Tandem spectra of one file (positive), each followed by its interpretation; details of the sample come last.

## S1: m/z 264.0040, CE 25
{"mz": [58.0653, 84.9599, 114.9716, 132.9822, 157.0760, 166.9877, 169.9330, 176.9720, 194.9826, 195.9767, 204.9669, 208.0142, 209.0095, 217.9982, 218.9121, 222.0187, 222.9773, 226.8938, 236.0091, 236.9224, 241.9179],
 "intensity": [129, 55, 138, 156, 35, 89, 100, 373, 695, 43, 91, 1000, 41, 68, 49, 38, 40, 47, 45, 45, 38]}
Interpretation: Reads as inorganic or metal-containing ion. (p = 0.80).

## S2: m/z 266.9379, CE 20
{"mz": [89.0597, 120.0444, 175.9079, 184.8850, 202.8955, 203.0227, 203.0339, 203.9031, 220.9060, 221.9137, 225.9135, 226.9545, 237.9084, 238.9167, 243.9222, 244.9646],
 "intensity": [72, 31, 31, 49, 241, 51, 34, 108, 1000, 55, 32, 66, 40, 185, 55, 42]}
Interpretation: Reads as inorganic or metal-containing ion. (p = 0.80).

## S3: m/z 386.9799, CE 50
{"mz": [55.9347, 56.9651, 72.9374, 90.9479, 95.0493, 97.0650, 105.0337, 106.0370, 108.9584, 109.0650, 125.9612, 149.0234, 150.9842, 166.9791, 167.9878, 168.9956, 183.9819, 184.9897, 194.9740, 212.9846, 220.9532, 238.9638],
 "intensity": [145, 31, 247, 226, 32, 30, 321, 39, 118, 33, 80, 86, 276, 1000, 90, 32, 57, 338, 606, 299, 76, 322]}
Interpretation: Reads as inorganic or metal-containing ion. (p = 0.65).

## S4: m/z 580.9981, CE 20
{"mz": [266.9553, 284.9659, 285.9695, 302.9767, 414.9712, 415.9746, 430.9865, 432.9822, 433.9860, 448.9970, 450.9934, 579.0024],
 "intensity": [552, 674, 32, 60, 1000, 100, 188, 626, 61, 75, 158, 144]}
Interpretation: Reads as inorganic or metal-containing ion. (p = 0.80).

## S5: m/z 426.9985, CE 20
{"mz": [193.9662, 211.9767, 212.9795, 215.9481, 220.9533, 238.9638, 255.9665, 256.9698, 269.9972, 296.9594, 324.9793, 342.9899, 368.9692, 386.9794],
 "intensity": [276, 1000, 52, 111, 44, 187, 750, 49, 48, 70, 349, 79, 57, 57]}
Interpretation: Reads as inorganic or metal-containing ion. (p = 0.80).

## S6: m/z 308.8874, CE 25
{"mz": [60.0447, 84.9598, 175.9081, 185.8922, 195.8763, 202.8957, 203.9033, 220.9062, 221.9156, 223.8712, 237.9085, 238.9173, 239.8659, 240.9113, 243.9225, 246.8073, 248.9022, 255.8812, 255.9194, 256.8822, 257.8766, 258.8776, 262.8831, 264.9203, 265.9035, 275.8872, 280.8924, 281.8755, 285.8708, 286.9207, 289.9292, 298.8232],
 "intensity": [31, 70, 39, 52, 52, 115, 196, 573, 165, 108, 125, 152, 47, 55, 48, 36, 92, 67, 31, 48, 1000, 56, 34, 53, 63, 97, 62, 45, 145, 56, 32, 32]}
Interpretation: Reads as inorganic or metal-containing ion. (p = 0.80).

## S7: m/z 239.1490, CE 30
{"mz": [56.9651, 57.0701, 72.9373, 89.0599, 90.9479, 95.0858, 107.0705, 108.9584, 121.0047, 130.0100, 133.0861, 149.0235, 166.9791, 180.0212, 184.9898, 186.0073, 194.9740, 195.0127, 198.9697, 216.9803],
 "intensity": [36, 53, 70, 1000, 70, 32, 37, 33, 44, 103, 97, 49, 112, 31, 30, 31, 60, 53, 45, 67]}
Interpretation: Likely formula C10H22O6 ([M+H]+, ion C10H23O6+). (p = 0.81).
Ranked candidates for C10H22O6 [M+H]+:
pentaethylene glycol, OCCOCCOCCOCCOCCO 43%
something else 57%
Assigned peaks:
57.0701 = C4H9+
89.0599 = C4H9O2+
133.0861 = C6H13O3+

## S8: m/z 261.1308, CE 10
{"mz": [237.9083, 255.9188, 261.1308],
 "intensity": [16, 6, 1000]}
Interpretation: The ion is C10H22NaO6+. Another ion of the same compound would help confirm this.

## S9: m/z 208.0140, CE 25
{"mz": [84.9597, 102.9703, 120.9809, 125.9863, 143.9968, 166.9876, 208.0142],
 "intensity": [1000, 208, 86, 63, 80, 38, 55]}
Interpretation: Reads as inorganic or metal-containing ion. (p = 0.80).

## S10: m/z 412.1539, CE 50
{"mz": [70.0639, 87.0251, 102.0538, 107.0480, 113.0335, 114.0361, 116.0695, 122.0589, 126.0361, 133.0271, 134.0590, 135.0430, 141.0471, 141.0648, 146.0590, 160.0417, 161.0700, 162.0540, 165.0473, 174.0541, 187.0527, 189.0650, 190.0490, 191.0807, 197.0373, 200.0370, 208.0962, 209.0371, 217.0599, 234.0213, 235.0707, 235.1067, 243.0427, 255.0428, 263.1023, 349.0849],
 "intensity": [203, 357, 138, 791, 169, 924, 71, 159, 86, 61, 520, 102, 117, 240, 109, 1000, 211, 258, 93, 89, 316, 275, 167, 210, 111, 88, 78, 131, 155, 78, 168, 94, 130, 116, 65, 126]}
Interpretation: Likely formula C18H22N2O6S ([M+NH4]+, ion C18H26N3O6S+). This scan alone may not settle the call. (p = 0.88).
Assigned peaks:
107.0480 = C5H5N3+•
135.0430 = C6H5N3O+•
141.0471 = C6H9N2S+
160.0417 = C6H10NO2S+
161.0700 = C9H9N2O+
162.0540 = C9H8NO2+
165.0473 = C8H9N2S+
174.0541 = C10H8NO2+
187.0527 = C7H11N2O2S+
189.0650 = C10H9N2O2+
190.0490 = C10H8NO3+
191.0807 = C10H11N2O2+
197.0373 = C8H9N2O2S+
200.0370 = C8H10NO3S+
208.0962 = C11H14NO3+
209.0371 = C9H9N2O2S+
217.0599 = C11H9N2O3+
234.0213 = C11H8NO3S+
235.0707 = C11H11N2O4+
243.0427 = C9H11N2O4S+
255.0428 = C10H11N2O4S+
263.1023 = C13H15N2O4+
349.0849 = C16H17N2O5S+ (loss of C2H9NO)

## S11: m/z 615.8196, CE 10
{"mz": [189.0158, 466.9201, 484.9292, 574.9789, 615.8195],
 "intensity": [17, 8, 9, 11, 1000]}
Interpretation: Reads as inorganic or metal-containing ion. (p = 0.65).

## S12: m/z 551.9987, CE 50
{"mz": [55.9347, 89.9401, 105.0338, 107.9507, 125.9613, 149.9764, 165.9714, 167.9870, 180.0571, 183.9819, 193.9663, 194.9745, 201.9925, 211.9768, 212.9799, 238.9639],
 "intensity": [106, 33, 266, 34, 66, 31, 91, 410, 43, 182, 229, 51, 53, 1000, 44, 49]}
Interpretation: Reads as inorganic or metal-containing ion. (p = 0.65).

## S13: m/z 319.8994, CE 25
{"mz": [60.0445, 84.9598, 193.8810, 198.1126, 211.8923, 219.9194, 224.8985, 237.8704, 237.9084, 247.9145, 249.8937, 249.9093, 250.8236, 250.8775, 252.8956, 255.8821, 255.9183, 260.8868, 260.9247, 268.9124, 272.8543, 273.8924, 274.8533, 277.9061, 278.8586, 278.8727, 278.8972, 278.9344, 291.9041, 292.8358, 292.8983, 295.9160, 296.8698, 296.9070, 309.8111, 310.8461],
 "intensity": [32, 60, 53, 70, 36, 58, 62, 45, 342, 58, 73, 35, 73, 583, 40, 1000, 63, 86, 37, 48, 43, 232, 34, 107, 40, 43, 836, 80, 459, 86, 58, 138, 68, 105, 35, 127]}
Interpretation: Reads as inorganic or metal-containing ion. (p = 0.80).

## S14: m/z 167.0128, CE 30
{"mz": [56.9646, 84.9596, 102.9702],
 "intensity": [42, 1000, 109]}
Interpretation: Reads as inorganic or metal-containing ion. (p = 0.80).

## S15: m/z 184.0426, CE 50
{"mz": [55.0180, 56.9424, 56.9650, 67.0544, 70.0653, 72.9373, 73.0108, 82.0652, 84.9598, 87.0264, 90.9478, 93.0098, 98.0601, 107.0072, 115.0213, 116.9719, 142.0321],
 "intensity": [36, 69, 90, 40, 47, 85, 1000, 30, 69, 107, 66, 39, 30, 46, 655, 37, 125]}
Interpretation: Tentative composition C8H10NO2S+. (p = 0.66).
Assigned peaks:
67.0544 = C5H7+
70.0653 = C4H8N+
73.0108 = C3H5S+
87.0264 = C4H7S+ (loss of C4H3NO2)
115.0213 = C5H7OS+ (loss of C3H3NO)
142.0321 = C6H8NOS+ (loss of C2H2O)

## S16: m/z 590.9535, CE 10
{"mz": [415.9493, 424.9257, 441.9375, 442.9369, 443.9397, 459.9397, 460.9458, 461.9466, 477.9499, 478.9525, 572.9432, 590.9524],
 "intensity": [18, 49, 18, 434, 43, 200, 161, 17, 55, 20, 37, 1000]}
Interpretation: Reads as inorganic or metal-containing ion. (p = 0.65).

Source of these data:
Study organism: Homo sapiens
Data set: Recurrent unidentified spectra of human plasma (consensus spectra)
